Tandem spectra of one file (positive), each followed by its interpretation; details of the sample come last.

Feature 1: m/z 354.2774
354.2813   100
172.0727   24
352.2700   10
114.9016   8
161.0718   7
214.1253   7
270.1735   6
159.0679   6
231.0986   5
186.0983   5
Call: Best ion formula, uncertain: C24H36NO+. This scan alone may not settle the call. RT 345 s.

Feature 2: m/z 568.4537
368.3511   100 <C23H46NO2+>
311.2926   60 <C20H39O2+>
369.3502   26
123.1164   15 <C9H15+>
568.4565   15 <precursor>
226.1542   7
312.2956   7
328.3208   7 <C20H42NO2+>
421.2816   5
313.3361   4
Call: C33H62NO6+; most likely C33H61NO6 as [M+H]+. No structure assigned. This scan alone may not settle the call. Confidence 0.78. RT 349 s.
Structure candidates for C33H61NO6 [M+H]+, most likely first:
  15% CCCCCCCCCCCCCCCCCC(=O)OCCN1C(C)(C)CC(OC(=O)CCC(=O)O)CC1(C)C (in silico)
  85% something else

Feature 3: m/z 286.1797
286.1815   100 <precursor>
175.0609   85
186.0560   76 <C11H8NO2+>
284.1807   16
202.0895   13
185.0743   12
154.0630   12
159.0637   11
200.0695   11 <C12H10NO2+>
188.0741   10
Call: C18H24NO2+; most likely C18H23NO2 as [M+H]+. No structure assigned. This scan alone may not settle the call. Confidence 0.74. RT 349 s.
Structure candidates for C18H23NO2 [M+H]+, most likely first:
  27% 1-hydroxy-2-(non-1-en-1-yl)quinolin-4-one, CCCCCCCC=Cc1cc(=O)c2ccccc2n1O
  5% CCCCCCCC=Cc1[nH]c2ccccc2c(=O)c1O (in silico)
  68% something else

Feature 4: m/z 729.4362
729.4365   100 <precursor>
437.3204   49 <C24H46NaO5+>
315.1047   35
239.1641   16
583.3696   15 <C28H55O12+>
438.3325   13
333.1120   12
169.0424   12
531.2675   11
316.1098   9
Call: C36H66NaO13+; most likely C36H66O13 as [M+Na]+. No structure assigned. This scan alone may not settle the call. Confidence 0.76. RT 355 s.
Structure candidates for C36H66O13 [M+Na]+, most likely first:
  35% CCCCCCCCCC(CC(=O)O)OC(=O)CC(CCCCCCCCC)OC1OC(C)C(O)C(O)C1OC1OC(C)C(O)C(O)C1O
  65% something else

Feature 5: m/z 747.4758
385.2307   100 <C22H34NaO4+>
386.2331   58
289.1960   14
451.9914   14
288.1918   13
315.2208   13
613.7795   12
394.1651   9
411.2410   8 <C22H35O7+>
403.3296   8
Call: Best ion formula, uncertain: C44H68NaO8+. This scan alone may not settle the call. Confidence 0.79. RT 403 s.

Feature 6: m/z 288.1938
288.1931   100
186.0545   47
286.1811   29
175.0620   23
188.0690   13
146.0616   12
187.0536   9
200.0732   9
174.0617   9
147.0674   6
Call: Best ion formula, uncertain: C18H26NO2+. This scan alone may not settle the call. RT 407 s.

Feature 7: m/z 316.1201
260.0581   100 <C13H11ClN3O+>
316.1206   35 <precursor>
261.0582   34
175.0661   34
262.0601   27
188.0704   25
300.0961   21
314.2183   20
154.0151   14 <C6H5ClN3+>
186.0550   13
Call: Tentatively Bumetrizole, Cc1cc(-n2nc3ccc(Cl)cc3n2)c(O)c(C(C)(C)C)c1 (C17H18ClN3O, [M+H]+). Confidence 0.56. RT 415 s.
Structure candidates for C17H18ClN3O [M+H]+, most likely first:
  56% Bumetrizole, Cc1cc(-n2nc3ccc(Cl)cc3n2)c(O)c(C(C)(C)C)c1
  44% something else

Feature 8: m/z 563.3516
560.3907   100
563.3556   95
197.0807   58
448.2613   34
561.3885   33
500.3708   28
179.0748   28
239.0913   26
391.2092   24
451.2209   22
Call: Best ion formula, uncertain: C30H52NaO8+. RT 416 s.

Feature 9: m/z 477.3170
477.3159   100 <precursor>
365.1916   46 <C18H30NaO6+>
153.0542   25 <C8H9O3+>
171.0642   21
417.2957   12 <C24H42NaO4+>
305.1682   9
366.1970   6
324.3635   4
154.0550   3
418.2940   3
Call: C26H46NaO6+; most likely C26H46O6 as [M+Na]+. No structure assigned. Confidence 0.86. RT 417 s.
Structure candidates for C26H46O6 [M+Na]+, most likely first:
  6% CCCCC(CC)COC(=O)C1CCC(OC(C)=O)CC1C(=O)OCC(CC)CCCC (in silico)
  4% CCCCC(CC)COC(=O)C1CC(OC(C)=O)CC(C(=O)OCC(CC)CCCC)C1 (in silico)
  90% something else

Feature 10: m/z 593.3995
593.4004   100 <precursor>
591.3906   45
213.0755   26
533.3812   24 <C30H54NaO6+>
481.2711   24
479.2596   22 <C24H40NaO8+>
149.0563   16 <C7H10NaO2+>
419.2358   12 <C22H36NaO6+>
193.0475   11
163.1491   10 <C12H19+>
Call: Best ion formula, uncertain: C32H58NaO8+. Confidence 0.58. RT 436 s.
Structure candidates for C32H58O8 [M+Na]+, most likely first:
  43% tris(2-ethylhexyl) 2-acetyloxypropane-1,2,3-tricarboxylate, CCCCC(CC)COC(=O)CC(CC(=O)OCC(CC)CCCC)(OC(C)=O)C(=O)OCC(CC)CCCC
  57% something else

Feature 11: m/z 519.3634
519.3635   100 <precursor>
407.2419   43 <C21H36NaO6+>
408.2461   9
516.3772   5
480.3389   5
223.9162   5
91.0013   4 <C2H3O4+>
308.1107   4
517.4344   3
516.5659   2
Call: Best ion formula, uncertain: C29H52NaO6+. This scan alone may not settle the call. Confidence 0.70. RT 444 s.

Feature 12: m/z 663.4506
495.2636   100 <C30H40O4P+>
551.3271   95 <C34H48O4P+>
439.2022   50 <C26H32O4P+>
383.1387   37 <C22H24O4P+>
607.3926   35 <C38H56O4P+>
496.2651   34
552.3272   29
440.1988   16
608.3923   14
384.1371   11
Call: Tentatively Tris(2,4-di-tert-butylphenyl)phosphate, CC(C)(C)c1ccc(OP(=O)(Oc2ccc(C(C)(C)C)cc2C(C)(C)C)Oc2ccc(C(C)(C)C)cc2C(C)(C)C)c(C(C)(C)C)c1 (C42H63O4P, [M+H]+). Class: Organic phosphoric acids and derivatives. Confidence 0.62. RT 448 s.
Structure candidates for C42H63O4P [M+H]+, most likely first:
  62% Tris(2,4-di-tert-butylphenyl)phosphate, CC(C)(C)c1ccc(OP(=O)(Oc2ccc(C(C)(C)C)cc2C(C)(C)C)Oc2ccc(C(C)(C)C)cc2C(C)(C)C)c(C(C)(C)C)c1
  38% something else

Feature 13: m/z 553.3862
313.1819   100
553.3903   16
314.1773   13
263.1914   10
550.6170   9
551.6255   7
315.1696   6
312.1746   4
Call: Best ion formula, uncertain: C30H58NaO5S+. Confidence 0.71. RT 461 s.
Structure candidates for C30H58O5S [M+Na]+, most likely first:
  37% Didodecyl 3,3'-sulphinylbispropionate, CCCCCCCCCCCCOC(=O)CC[S+]([O-])CCC(=O)OCCCCCCCCCCCC
  63% something else

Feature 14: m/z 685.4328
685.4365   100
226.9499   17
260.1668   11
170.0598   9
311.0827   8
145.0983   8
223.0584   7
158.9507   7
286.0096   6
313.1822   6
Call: Best ion formula, uncertain: C42H63NaO4P+. Another ion of the same compound would help confirm this. RT 465 s.

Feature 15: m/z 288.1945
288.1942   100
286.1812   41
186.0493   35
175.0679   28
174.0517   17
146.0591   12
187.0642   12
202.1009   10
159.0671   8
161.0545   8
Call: Best ion formula, uncertain: C18H26NO2+. This scan alone may not settle the call. RT 476 s.

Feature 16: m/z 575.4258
575.4305   100 <precursor>
463.3058   31 <C25H44NaO6+>
352.1817   7
351.1815   5 <C17H28NaO6+>
333.1705   4 <C17H26NaO5+>
251.1592   3 <C13H24NaO3+>
122.0899   3
226.9421   3
464.3082   3
535.6047   3
Call: C33H60NaO6+; most likely C33H60O6 as [M+Na]+. No structure assigned. This scan alone may not settle the call. Confidence 0.71. RT 486 s.
Structure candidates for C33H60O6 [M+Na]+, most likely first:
  19% tris(2-ethylhexyl) cyclohexane-1,2,4-tricarboxylate, CCCCC(CC)COC(=O)C1CCC(C(=O)OCC(CC)CCCC)C(C(=O)OCC(CC)CCCC)C1
  6% tris(2-ethylhexyl) cyclohexane-1,3,5-tricarboxylate, CCCCC(CC)COC(=O)C1CC(C(=O)OCC(CC)CCCC)CC(C(=O)OCC(CC)CCCC)C1
  75% something else

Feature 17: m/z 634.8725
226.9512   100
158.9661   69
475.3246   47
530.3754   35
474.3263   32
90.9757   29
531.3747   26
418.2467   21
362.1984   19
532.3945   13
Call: Likely inorganic or metal-containing ion. This scan alone may not settle the call. Confidence 0.78. RT 489 s.

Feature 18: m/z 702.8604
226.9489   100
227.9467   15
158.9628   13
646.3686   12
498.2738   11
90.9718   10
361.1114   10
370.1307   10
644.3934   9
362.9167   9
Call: Reads as salt cluster ion (C7H14O21P2Na9+). This scan alone may not settle the call. Confidence 0.80. RT 497 s.

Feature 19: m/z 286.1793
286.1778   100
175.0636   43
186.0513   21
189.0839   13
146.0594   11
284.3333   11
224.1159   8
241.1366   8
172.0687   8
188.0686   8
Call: Best ion formula, uncertain: C18H24NO2+. RT 505 s.

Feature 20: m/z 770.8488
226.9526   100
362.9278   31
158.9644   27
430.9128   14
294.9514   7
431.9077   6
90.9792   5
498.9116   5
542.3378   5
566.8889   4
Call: Reads as salt cluster ion (C11H7O18F6Na10+). Confidence 0.90. RT 507 s.

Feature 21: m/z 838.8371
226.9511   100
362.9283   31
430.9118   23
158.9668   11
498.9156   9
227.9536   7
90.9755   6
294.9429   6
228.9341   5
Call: Reads as salt cluster ion (C12H8O20F6Na11+). Confidence 0.89. RT 507 s.

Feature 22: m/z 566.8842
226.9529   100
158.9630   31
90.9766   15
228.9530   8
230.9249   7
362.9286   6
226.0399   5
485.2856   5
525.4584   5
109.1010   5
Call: Likely inorganic or metal-containing ion. Confidence 0.80. RT 509 s.

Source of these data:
Source: Pseudomonas aeruginosa
MS platform: microTOF LC
Study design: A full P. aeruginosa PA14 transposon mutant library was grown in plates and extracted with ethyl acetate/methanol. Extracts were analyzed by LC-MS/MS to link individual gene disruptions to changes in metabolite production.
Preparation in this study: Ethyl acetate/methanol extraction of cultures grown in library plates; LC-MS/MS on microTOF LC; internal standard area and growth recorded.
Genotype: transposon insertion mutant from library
Strain: PA14
Extract: ethyl acetate/methanol
Project: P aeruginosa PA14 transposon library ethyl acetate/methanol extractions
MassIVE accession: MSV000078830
